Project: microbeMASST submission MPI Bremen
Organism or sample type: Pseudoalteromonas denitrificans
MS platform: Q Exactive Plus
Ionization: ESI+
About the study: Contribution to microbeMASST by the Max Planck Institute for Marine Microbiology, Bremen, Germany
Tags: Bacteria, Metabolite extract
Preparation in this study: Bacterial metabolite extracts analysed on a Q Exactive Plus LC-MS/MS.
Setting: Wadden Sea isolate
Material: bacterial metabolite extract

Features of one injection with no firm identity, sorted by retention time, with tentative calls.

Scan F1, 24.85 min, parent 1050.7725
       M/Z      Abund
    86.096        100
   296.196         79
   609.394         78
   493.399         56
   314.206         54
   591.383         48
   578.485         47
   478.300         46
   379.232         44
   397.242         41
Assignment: By mass alone: 86.096 C5H12N+. Possible markers: 86.096 (leucine or isoleucine immonium).

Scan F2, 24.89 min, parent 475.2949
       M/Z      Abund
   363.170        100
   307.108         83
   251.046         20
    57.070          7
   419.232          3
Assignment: Tentatively bis(2,4-ditert-butylphenyl) hydrogen phosphate, CC(C)(C)c1ccc(OP(=O)(O)Oc2ccc(C(C)(C)C)cc2C(C)(C)C)c(C(C)(C)C)c1 (C28H43O4P, [M+H]+).
Peak formulas, by exact mass: 363.170 = C20H28O4P+ | 307.108 = C16H20O4P+ | 251.046 = C12H12O4P+ | 57.070 = C4H9+
Possible structures for C28H43O4P [M+H]+ (probability): bis(2,4-ditert-butylphenyl) hydrogen phosphate, CC(C)(C)c1ccc(OP(=O)(O)Oc2ccc(C(C)(C)C)cc2C(C)(C)C)c(C(C)(C)C)c1 0.59 | not listed 0.41

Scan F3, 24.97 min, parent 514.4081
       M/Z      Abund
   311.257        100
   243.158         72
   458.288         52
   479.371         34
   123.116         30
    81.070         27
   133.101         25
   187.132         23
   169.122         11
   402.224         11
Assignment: Best ion formula, uncertain: C29H56NO6+.
Peak formulas, by exact mass: 479.371 = C29H51O5+ (loss of H2O + NH3) | 311.257 = C19H35O3+ | 243.158 = C13H23O4+ | 187.132 = C10H19O3+ | 169.122 = C10H17O2+ | 133.101 = C10H13+ | 123.116 = C9H15+ | 81.070 = C6H9+

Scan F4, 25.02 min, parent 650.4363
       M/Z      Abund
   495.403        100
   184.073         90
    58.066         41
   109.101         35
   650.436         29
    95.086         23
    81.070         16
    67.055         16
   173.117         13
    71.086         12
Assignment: [M+H]+ of C33H64NO9P; a weak lead is CCCCCCCCCCCCCCCC(=O)OC(COC(=O)CCCCC)COP(=O)(O)OCCNC(=O)CCCCC or something close to it.
Peak formulas, by exact mass: 650.436 = C33H65NO9P+ precursor | 495.403 = C30H55O5+ | 184.073 = C5H15NO4P+ | 173.117 = C9H17O3+ | 109.101 = C8H13+ | 95.086 = C7H11+ | 81.070 = C6H9+ | 71.086 = C5H11+ | 67.055 = C5H7+ | 58.066 = C3H8N+

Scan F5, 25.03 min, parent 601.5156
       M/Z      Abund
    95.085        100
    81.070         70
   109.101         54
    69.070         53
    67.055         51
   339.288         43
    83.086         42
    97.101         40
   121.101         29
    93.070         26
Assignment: Likely formula C39H70O5 ([M+H-H2O]+, ion C39H69O4+).
Peak formulas, by exact mass: 339.288 = C21H39O3+ | 121.101 = C9H13+ | 109.101 = C8H13+ | 97.101 = C7H13+ | 95.085 = C7H11+ | 93.070 = C7H9+ | 83.086 = C6H11+ | 81.070 = C6H9+ | 69.070 = C5H9+ | 67.055 = C5H7+

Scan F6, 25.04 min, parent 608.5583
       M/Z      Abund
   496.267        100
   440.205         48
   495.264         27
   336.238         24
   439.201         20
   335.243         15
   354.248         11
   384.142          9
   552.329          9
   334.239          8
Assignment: Best ion formula, uncertain: C38H74NO4+. Much of the strong signal is not assigned to this ion.

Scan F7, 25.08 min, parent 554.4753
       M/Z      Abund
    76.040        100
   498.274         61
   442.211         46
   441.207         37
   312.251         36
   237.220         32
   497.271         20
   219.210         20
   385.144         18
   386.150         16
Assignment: [M+H]+ of C33H63NO5; a weak lead is CC(C)CCCCCCCCCCCC(=O)OC(CCCCCCCCCCC(C)C)CC(=O)NCC(=O)O or something close to it.
Peak formulas, by exact mass: 312.251 = C18H34NO3+ | 237.220 = C16H29O+ | 219.210 = C16H27+ | 76.040 = C2H6NO2+
Possible structures for C33H63NO5 [M+H]+ (probability): Topostin B-553, CCCCCCCCCCCCCC(CC(=O)NCC(=O)O)OC(=O)CCCCCCCCCCCC(C)C 0.10 | CC(C)CCCCCCCCCCCC(=O)OC(CCCCCCCCCCC(C)C)CC(=O)NCC(=O)O 0.08 | NAGly 15:0/16:0, CCCCCCCCCCCCCCC(=O)OC(CCCCCCCC)CCCCCCC(=O)NCC(=O)O 0.04 | not listed 0.78

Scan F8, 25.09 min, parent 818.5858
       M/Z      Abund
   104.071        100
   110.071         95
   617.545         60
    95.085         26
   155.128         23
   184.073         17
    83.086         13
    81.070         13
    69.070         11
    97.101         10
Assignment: By mass alone: 155.128 C7H15N4+, 110.071 C5H8N3+, 104.071 C4H10NO2+, 97.101 C7H13+, 95.085 C7H11+, 83.086 C6H11+, 81.070 C6H9+, 69.070 C5H9+. Possible markers: 110.071 (histidine immonium).

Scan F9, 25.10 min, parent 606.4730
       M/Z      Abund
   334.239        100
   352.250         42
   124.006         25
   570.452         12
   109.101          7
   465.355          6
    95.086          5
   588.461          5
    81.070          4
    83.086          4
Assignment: Likely formula C33H67NO6S ([M+H]+, ion C33H68NO6S+). Class: Fatty Acyls.
Peak formulas, by exact mass: 570.452 = C33H64NO4S+ (loss of 2 H2O) | 352.250 = C17H38NO4S+ | 334.239 = C17H36NO3S+ | 124.006 = C2H6NO3S+ | 109.101 = C8H13+ | 95.086 = C7H11+ | 83.086 = C6H11+ | 81.070 = C6H9+
Possible structures for C33H67NO6S [M+H]+ (probability): CC(C)CCCCCCCCCCCC(O)C(=O)NC(CS(=O)(=O)O)C(O)CCCCCCCCCCCC(C)C (in silico) 0.07 | CCCCCCCCCCCCCCC(O)C(=O)NC(CS(=O)(=O)O)C(O)CCCCCCCCCCCCCC 0.04 | not listed 0.89

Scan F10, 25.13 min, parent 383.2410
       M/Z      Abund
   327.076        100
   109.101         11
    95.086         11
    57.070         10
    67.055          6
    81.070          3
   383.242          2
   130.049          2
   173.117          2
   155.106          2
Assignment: By mass alone: 109.101 C8H13+, 95.086 C7H11+, 67.055 C5H7+, 57.070 C4H9+.

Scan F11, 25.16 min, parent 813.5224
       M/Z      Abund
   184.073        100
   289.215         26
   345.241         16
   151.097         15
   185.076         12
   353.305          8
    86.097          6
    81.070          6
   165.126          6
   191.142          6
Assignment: By mass alone: 86.097 C5H12N+, 81.070 C6H9+.

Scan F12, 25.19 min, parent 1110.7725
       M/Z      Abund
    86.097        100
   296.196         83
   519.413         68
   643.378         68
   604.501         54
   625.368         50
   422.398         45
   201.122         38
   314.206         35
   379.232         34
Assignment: By mass alone: 86.097 C5H12N+. Possible markers: 86.097 (leucine or isoleucine immonium).

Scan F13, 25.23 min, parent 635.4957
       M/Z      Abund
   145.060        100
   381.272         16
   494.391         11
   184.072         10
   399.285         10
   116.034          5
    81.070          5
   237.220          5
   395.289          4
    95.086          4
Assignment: Best ion formula, uncertain: C37H67N2O6+.
Peak formulas, by exact mass: 399.285 = C21H39N2O5+ | 395.289 = C22H39N2O4+ | 381.272 = C21H37N2O4+ | 237.220 = C16H29O+ | 184.072 = C9H12O4+• | 145.060 = C5H9N2O3+ | 116.034 = C4H6NO3+ | 95.086 = C7H11+ | 81.070 = C6H9+

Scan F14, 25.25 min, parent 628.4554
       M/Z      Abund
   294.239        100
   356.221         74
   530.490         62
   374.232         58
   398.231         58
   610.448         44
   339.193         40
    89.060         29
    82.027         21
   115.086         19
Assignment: Precursor loses H2O to 610.448. By mass alone: 115.086 C5H11N2O+, 89.060 C4H9O2+. Possible markers: 89.060 (polyethylene glycol unit).

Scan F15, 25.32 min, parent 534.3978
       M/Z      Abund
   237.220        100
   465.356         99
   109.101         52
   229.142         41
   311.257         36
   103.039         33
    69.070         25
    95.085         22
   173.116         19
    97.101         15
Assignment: Best ion formula, uncertain: C28H56NO8+.
Peak formulas, by exact mass: 311.257 = C19H35O3+ | 237.220 = C16H29O+ | 229.142 = C12H21O4+ | 109.101 = C8H13+ | 103.039 = C4H7O3+ | 97.101 = C7H13+ | 95.085 = C7H11+ | 69.070 = C5H9+

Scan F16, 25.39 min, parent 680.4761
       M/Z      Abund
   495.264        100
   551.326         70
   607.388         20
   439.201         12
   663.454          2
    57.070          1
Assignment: Tentatively Tris(2,4-di-tert-butylphenyl)phosphate, CC(C)(C)c1ccc(OP(=O)(Oc2ccc(C(C)(C)C)cc2C(C)(C)C)Oc2ccc(C(C)(C)C)cc2C(C)(C)C)c(C(C)(C)C)c1 (C42H63O4P, [M+NH4]+).
Peak formulas, by exact mass: 607.388 = C38H56O4P+ (loss of C4H11N) | 551.326 = C34H48O4P+ | 495.264 = C30H40O4P+ | 439.201 = C26H32O4P+
Possible structures for C42H63O4P [M+NH4]+ (probability): Tris(2,4-di-tert-butylphenyl)phosphate, CC(C)(C)c1ccc(OP(=O)(Oc2ccc(C(C)(C)C)cc2C(C)(C)C)Oc2ccc(C(C)(C)C)cc2C(C)(C)C)c(C(C)(C)C)c1 0.64 | not listed 0.36

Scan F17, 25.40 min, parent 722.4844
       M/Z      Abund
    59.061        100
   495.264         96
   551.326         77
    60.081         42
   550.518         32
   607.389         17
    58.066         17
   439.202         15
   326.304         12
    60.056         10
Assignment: By mass alone: 60.081 C3H10N+, 59.061 C2H7N2+, 58.066 C3H8N+.

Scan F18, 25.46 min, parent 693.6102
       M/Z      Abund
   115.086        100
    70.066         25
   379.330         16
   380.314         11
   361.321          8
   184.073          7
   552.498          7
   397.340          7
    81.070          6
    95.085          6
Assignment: Likely formula C42H80N2O5 ([M+H]+, ion C42H81N2O5+).
Peak formulas, by exact mass: 552.498 = C34H66NO4+ | 380.314 = C23H42NO3+ | 379.330 = C23H43N2O2+ | 361.321 = C23H41N2O+ | 115.086 = C5H11N2O+ | 95.085 = C7H11+ | 81.070 = C6H9+ | 70.066 = C4H8N+
Possible structures for C42H80N2O5 [M+H]+ (probability): CCCCCCCCCCCCCCCC(CC(=O)NC(CCCN)C(=O)O)OC(=O)CCCCCCCCCC1CC1CCCCCC 0.24 | CCCCCCCCCC=CCCCCCCCC(=O)OC(CCCCCCCCC)CCCCCCCC(=O)NC(CCCN)C(=O)O 0.03 | CCCCCCCCC=CCCCCCCCCC(=O)OC(CCCCCCCCCCCCCCC)CC(=O)NC(CCCN)C(=O)O (in silico) 0.03 | not listed 0.70

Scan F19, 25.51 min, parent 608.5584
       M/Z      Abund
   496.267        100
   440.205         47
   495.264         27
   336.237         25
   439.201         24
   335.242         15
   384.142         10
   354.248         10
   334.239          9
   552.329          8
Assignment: Best ion formula, uncertain: C38H74NO4+. Much of the strong signal is not assigned to this ion.

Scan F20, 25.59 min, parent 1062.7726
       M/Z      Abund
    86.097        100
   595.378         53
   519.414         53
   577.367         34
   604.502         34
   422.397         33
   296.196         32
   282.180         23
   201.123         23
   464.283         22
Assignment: By mass alone: 86.097 C5H12N+. Possible markers: 86.097 (leucine or isoleucine immonium).

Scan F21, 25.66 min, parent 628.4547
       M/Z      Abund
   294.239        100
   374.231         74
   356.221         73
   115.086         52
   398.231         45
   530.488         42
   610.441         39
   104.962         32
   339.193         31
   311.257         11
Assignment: Best ion formula, uncertain: C36H63NNaO6+. Another ion of the same compound would help confirm this.
Peak formulas, by exact mass: 610.441 = C36H61NNaO5+ (loss of H2O) | 398.231 = C22H33NNaO4+ | 339.193 = C20H28NaO3+ | 294.239 = C16H33NNaO2+

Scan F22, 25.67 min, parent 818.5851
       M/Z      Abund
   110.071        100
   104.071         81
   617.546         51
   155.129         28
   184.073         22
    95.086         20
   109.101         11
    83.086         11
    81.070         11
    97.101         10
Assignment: By mass alone: 155.129 C7H15N4+, 110.071 C5H8N3+, 109.101 C8H13+, 104.071 C4H10NO2+, 97.101 C7H13+, 95.086 C7H11+, 83.086 C6H11+, 81.070 C6H9+. Possible markers: 110.071 (histidine immonium).

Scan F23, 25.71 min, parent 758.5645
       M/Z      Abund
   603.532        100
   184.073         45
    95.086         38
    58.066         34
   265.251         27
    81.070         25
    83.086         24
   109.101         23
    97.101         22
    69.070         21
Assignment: Likely formula C42H80NO8P ([M+H]+, ion C42H81NO8P+).
Peak formulas, by exact mass: 603.532 = C39H71O4+ | 265.251 = C18H33O+ | 184.073 = C5H15NO4P+ | 109.101 = C8H13+ | 97.101 = C7H13+ | 95.086 = C7H11+ | 83.086 = C6H11+ | 81.070 = C6H9+ | 69.070 = C5H9+ | 58.066 = C3H8N+
Possible structures for C42H80NO8P [M+H]+ (probability): CCCCCCCCC=CCCCCCCCC(=O)OCC(COP(=O)(O)OCCNC)OC(=O)CCCCCCCC=CCCCCCCCC 0.30 | CCCCCCCCC=CCCCCCCCC(=O)OCC(COP(=O)(O)OCCCN)OC(=O)CCCCCCCC=CCCCCCCCC 0.03 | not listed 0.67

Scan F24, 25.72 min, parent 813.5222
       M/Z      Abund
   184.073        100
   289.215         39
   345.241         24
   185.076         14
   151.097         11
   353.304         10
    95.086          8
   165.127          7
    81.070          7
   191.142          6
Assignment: By mass alone: 95.086 C7H11+, 81.070 C6H9+.

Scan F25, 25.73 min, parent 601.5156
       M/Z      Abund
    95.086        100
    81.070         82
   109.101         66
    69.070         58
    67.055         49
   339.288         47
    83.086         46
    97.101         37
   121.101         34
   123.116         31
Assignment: Likely formula C39H70O5 ([M+H-H2O]+, ion C39H69O4+).
Peak formulas, by exact mass: 339.288 = C21H39O3+ | 123.116 = C9H15+ | 121.101 = C9H13+ | 109.101 = C8H13+ | 97.101 = C7H13+ | 95.086 = C7H11+ | 83.086 = C6H11+ | 81.070 = C6H9+ | 69.070 = C5H9+ | 67.055 = C5H7+

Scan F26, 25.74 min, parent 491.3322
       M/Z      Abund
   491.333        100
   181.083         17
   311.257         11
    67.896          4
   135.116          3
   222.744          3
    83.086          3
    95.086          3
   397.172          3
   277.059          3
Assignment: Best ion formula, uncertain: C27H48NaO6+.
Peak formulas, by exact mass: 491.333 = C27H48NaO6+ precursor | 311.257 = C19H35O3+ | 181.083 = C8H14NaO3+ | 135.116 = C10H15+ | 95.086 = C7H11+ | 83.086 = C6H11+

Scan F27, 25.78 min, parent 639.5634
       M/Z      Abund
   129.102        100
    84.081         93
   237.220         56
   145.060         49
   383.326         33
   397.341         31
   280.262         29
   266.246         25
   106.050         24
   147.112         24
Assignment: [M+H]+ of C38H74N2O5; a weak lead is 5-amino-2-(9-tridecanoyloxyicosanoylamino)pentanoic acid, CCCCCCCCCCCCC(=O)OC(CCCCCCCCCCC)CCCCCCCC(=O)NC(CCCN)C(=O)O or something close to it. Class: Carboxylic acids and derivatives.
Peak formulas, by exact mass: 397.341 = C23H45N2O3+ | 383.326 = C22H43N2O3+ | 280.262 = C18H34NO+ | 266.246 = C17H32NO+ | 237.220 = C16H29O+ | 147.112 = C6H15N2O2+ | 145.060 = C5H9N2O3+ | 129.102 = C6H13N2O+ | 106.050 = C3H8NO3+ | 84.081 = C5H10N+

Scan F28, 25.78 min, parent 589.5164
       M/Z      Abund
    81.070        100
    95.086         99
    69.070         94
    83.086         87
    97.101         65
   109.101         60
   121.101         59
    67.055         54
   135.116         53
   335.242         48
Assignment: Likely formula C38H70O5 ([M+H-H2O]+, ion C38H69O4+).
Peak formulas, by exact mass: 135.116 = C10H15+ | 121.101 = C9H13+ | 109.101 = C8H13+ | 97.101 = C7H13+ | 95.086 = C7H11+ | 83.086 = C6H11+ | 81.070 = C6H9+ | 69.070 = C5H9+ | 67.055 = C5H7+

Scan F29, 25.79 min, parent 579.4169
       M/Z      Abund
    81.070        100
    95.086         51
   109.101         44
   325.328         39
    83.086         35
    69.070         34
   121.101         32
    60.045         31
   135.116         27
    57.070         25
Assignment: By mass alone: 135.116 C10H15+, 121.101 C9H13+, 109.101 C8H13+, 95.086 C7H11+, 83.086 C6H11+, 81.070 C6H9+, 69.070 C5H9+, 60.045 C2H6NO+, 57.070 C4H9+.

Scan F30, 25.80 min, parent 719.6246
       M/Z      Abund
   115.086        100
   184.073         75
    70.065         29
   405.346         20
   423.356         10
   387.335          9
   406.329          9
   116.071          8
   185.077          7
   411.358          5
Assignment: By mass alone: 116.071 C5H10NO2+, 115.086 C5H11N2O+, 70.065 C4H8N+. Possible markers: 70.065 (proline immonium).
